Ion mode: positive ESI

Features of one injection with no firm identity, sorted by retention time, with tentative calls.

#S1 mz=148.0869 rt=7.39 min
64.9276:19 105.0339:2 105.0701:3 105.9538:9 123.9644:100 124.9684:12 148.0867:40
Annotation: Tentative composition C8H10N3+. A better scan would help confirm this. Some main peaks are unassigned, so the spectrum may be mixed.

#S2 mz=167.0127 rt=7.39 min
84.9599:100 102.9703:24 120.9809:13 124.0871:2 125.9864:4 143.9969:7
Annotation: Reads as inorganic or metal-containing ion. (p = 0.80)

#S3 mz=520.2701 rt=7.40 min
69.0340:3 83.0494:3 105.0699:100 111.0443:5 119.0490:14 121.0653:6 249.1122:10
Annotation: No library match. No formula scored well. By mass alone: 121.0653 C8H9O+, 105.0699 C8H9+.

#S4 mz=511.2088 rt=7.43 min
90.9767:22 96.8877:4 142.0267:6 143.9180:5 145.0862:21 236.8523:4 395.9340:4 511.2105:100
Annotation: Tentative composition C30H32NaO6+. A better scan would help confirm this.

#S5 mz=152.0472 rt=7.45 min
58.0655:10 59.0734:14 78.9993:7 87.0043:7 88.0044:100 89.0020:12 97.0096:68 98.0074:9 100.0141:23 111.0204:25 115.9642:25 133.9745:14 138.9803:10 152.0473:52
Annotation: Tentative composition C6H11KNO+. Another ion of the same compound would help confirm this. Some main peaks are unassigned, so the spectrum may be mixed.

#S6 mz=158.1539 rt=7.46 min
55.9349:1 57.0704:10[C4H9+] 64.9777:4 86.0965:2[C5H12N+ (loss of C4H8O)] 90.9767:42 102.0914:39[C5H12NO+ (loss of C4H8)] 103.0948:1 112.1121:4[C7H14N+ (loss of C2H6O)] 117.9597:3 128.9508:3 135.9703:1 146.9612:2 158.1541:100[C9H20NO+ (precursor)]
Annotation: C9H20NO+; most likely C9H19NO as [M+H]+. No structure assigned. (p = 0.90)

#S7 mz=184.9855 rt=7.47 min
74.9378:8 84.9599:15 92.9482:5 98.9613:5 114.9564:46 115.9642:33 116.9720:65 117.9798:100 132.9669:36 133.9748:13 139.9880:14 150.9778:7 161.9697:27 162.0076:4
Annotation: Reads as inorganic or metal-containing ion. (p = 0.80)

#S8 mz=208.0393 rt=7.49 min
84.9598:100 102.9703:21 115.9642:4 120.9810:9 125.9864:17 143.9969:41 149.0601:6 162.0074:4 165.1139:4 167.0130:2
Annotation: Probably not a sample metabolite as such: calcium adduct ion, CaC7H10N3O2+. (p = 0.80)
